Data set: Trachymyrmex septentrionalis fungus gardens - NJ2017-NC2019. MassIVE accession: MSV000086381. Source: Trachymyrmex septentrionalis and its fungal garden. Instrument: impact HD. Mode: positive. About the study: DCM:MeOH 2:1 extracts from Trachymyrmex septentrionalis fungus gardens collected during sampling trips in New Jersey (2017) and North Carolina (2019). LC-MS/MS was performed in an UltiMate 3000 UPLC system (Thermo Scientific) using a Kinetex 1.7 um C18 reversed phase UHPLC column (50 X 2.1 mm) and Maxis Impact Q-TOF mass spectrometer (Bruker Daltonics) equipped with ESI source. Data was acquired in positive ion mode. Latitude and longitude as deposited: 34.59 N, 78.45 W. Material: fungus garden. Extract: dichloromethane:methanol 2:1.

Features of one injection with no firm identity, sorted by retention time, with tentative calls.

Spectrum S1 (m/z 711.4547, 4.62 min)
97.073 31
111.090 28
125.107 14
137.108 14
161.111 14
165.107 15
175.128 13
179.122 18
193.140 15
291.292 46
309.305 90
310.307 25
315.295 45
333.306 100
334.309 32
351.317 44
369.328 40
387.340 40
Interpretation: Small ions: 125.107 C7H13N2+.

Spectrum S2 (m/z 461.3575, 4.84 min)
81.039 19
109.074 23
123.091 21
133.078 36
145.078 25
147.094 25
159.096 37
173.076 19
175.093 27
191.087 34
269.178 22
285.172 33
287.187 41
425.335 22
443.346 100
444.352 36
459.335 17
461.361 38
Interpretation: Neutral losses: H2O to 443.346, 2 H2O to 425.335. Small ions: 123.091 C7H11N2+.

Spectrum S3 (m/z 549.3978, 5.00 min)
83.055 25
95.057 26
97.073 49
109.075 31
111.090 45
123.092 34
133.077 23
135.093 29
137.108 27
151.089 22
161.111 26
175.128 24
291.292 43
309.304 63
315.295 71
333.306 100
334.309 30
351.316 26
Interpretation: Small ions: 123.092 C7H11N2+.

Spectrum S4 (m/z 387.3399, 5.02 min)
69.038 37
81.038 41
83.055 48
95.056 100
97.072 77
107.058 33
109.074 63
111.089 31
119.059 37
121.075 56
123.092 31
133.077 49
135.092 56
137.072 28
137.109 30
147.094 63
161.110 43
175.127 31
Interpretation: Small ions: 123.092 C7H11N2+.

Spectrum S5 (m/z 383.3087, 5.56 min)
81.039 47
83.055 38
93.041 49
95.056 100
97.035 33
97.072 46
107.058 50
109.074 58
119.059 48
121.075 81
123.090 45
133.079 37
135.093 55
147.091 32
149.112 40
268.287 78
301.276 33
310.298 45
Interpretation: No confident match or formula.

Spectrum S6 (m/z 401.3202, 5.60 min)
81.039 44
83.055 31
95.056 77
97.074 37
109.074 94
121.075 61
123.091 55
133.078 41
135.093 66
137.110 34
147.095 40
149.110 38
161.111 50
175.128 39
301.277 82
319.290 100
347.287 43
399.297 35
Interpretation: Neutral losses: 3 H2O to 347.287.

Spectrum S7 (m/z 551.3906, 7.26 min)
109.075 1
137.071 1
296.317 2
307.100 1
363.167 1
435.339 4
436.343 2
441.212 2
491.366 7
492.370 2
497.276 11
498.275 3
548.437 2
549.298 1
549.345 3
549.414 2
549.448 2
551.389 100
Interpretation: Small ions: 137.071 C7H9N2O+.

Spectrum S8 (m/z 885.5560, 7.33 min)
437.188 3 C31H23N3+•
438.187 2
515.236 3
547.268 5 C31H37N3O6+•
548.275 3 C31H38N3O6+
575.264 17 C35H35N4O4+
576.269 4
593.278 4 C37H39NO6+•
594.275 2
607.258 2
609.267 2
722.622 2
825.534 3
826.538 2
827.553 4
828.560 2
883.592 2
885.557 100 C55H73N4O6+ (precursor)
Interpretation: Ion formula probably C55H73N4O6+. The call may need more than this one scan.
Possible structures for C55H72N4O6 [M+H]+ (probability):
Pheophytin-b, C=Cc1c(C)c2cc3nc(c4c5[nH]c(cc6nc(cc1[nH]2)C(C=O)=C6CC)c(C)c5C(=O)C4C(=O)OC)C(CCC(=O)OCC=C(C)CCCC(C)CCCC(C)CCCC(C)C)C3C, p=0.10
C=CC1=C(C)C2=NC1=CC1=NC(=CC3=NC4=C(C5=NC(=C2)C(C)C5CCC(=O)OCC=C(C)CCCC(C)CCCC(C)CCCC(C)C)C(O)(C(=O)OC)C(=O)C4=C3C)C(CC)=C1C, p=0.05
CCC1=C(C)c2cc3[nH]c(cc4nc(c5c6[nH]c(cc1n2)c(C)c6C(O)=C5C(=O)OC)C(CCC(=O)OCC=C(C)CCCC(C)CCCC(C)CCCC(C)C)=C4C)c(C)c3C(C)=O, p=0.04
C=CC1=C(C=O)c2cc3[nH]c(c4c5[nH]c(cc6nc(cc1n2)C(C)=C6CC)c(C)c5C(O)=C4C(=O)OC)C(CCC(=O)OCC=C(C)CCCC(C)CCCC(C)CCCC(C)C)C3C, p=0.03
something else, p=0.78

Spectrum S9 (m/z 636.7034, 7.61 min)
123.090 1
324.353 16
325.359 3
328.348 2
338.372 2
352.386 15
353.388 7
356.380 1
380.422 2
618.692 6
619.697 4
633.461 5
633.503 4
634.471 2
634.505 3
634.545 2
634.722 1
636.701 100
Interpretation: Neutral losses: H2O to 618.692.
